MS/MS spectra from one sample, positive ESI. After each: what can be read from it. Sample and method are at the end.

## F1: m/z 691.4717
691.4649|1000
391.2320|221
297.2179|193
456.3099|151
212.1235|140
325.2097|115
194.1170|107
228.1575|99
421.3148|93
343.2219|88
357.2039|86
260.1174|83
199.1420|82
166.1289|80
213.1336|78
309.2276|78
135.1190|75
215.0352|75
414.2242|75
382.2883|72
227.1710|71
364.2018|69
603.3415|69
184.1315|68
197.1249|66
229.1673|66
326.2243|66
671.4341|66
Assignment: Likely formula C37H62N4O8 ([M+H]+, ion C37H63N4O8+). Class: Peptidomimetics. This ion alone may not settle the call. Observed at 7.1 min.
Peaks:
691.4649 = C37H63N4O8+ precursor
326.2243 = C20H28N3O+
260.1174 = C17H14N3+
228.1575 = C12H22NO3+
213.1336 = C9H17N4O2+
212.1235 = C6H18N3O5+
199.1420 = C10H19N2O2+
197.1249 = C5H17N4O4+
194.1170 = C11H16NO2+

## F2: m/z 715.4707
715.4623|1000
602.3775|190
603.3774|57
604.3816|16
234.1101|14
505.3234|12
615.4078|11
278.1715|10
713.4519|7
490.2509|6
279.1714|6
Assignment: Likely formula C37H64N4O8 ([M+Na]+, ion C37H64N4NaO8+). Class: Peptidomimetics. Observed at 7.7 min.
Candidates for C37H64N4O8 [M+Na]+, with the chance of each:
Veraguamide I, (rel)-, CCCCCC1OC(=O)C(C(C)C)N(C)C(=O)C2CCCN2C(=O)C(C(C)CC)OC(=O)C(C(C)C)N(C)C(=O)C(C(C)C)N=C(O)C1C (0.48)
CCCCCCC1OC(=O)C(C(C)C)N(C)C(=O)C2CCCN2C(=O)C(C(C)C)OC(=O)C(C(C)C)N(C)C(=O)C(C(C)C)NC(=O)C1C (in silico) (0.04)
not listed (0.48)

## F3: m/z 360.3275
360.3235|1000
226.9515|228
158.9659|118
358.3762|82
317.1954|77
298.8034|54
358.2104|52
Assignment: Tentative composition C22H43NNaO+. This ion alone may not settle the call. Observed at 10.4 min.

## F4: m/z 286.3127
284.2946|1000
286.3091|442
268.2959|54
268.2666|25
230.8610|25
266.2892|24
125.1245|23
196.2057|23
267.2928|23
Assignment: Tentative composition C18H40NO+. Observed at 10.4 min.

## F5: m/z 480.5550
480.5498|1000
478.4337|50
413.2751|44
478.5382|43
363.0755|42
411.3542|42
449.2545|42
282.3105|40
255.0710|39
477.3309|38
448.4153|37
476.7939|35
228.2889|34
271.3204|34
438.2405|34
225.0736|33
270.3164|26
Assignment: Tentative composition C33H70N+. A better scan would help confirm this. Observed at 10.5 min.

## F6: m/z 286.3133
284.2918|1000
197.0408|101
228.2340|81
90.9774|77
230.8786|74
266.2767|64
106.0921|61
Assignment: Ion formula C18H40NO+; adduct and structure open. A better scan would help confirm this. Some main peaks are unassigned, so the spectrum may be mixed. Observed at 10.7 min.

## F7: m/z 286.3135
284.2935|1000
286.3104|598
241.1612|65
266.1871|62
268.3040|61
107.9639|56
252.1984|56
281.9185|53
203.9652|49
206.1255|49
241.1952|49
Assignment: Tentative composition C18H40NO+. A better scan would help confirm this. Observed at 10.7 min.

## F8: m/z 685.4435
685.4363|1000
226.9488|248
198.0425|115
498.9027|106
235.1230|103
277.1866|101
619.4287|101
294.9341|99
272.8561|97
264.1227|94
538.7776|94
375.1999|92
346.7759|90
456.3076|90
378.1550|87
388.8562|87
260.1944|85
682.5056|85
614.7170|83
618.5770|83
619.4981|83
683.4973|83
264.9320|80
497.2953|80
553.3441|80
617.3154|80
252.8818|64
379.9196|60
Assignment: Tentative composition C42H63NaO4P+. This ion alone may not settle the call. Observed at 11.0 min.

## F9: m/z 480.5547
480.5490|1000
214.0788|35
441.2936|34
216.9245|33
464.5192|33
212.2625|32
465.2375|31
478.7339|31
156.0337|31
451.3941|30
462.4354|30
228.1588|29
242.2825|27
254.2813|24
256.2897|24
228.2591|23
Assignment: Tentative composition C33H70N+. A better scan would help confirm this. Observed at 11.1 min.

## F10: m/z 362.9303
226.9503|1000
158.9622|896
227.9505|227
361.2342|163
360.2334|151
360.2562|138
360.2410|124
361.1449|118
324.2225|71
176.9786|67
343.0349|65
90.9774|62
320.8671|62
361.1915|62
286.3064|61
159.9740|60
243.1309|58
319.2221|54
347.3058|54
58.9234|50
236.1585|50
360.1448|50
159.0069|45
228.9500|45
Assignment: Likely inorganic or metal-containing ion. Observed at 11.5 min.

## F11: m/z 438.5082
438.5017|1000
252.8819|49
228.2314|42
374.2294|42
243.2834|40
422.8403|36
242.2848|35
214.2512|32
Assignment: Tentative composition C30H64N+. A better scan would help confirm this. Observed at 11.8 min.

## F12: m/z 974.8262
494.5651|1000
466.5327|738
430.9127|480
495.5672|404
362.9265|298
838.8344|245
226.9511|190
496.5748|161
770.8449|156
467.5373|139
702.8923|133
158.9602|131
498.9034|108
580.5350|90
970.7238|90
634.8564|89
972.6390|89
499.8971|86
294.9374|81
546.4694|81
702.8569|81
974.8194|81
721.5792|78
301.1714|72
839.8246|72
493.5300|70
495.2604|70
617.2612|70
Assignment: Tentative composition C63H108NO6+. A better scan would help confirm this. Some main peaks are unassigned, so the spectrum may be mixed. Observed at 12.5 min.

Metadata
Organism: Cyanobacteria
Mass spectrometer: maXis
Preparation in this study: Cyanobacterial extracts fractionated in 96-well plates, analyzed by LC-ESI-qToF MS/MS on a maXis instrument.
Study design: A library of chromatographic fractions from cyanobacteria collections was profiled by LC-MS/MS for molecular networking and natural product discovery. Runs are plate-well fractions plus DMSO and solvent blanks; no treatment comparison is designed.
Method: LC-ESI-qToF MS/MS, maXis
Title: Cyanobacteria
MassIVE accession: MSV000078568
